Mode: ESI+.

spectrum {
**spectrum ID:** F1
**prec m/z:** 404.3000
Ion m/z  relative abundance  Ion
402.3157  60
371.2714  113
370.2637  471
369.2630  999  C21H37O5+ (H2O + NH3 lost)
327.2237  65
286.2444  152
285.2423  754  C17H33O3+ (C4H9NO3 lost)
229.2224  54
219.1705  201
211.2020  90
204.1027  77  C12H14NO2+
202.1615  89
201.1647  162  C15H21+
162.0899  139
159.1180  103
159.0659  220  C7H11O4+
145.1007  56  C11H13+
141.0535  303  C7H9O3+
135.1176  152  C10H15+
134.0952  109
105.0715  94
}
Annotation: Best ion formula, uncertain: C21H42NO6+. Another ion of the same compound would help confirm this. (p = 0.86). Retention time: 437 s.

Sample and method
Organism or sample type: Cyanobacteria
Instrument: maXis
Study: Cyanobacteria Plate 32 33 34
Keywords: cyanobacterial extracts
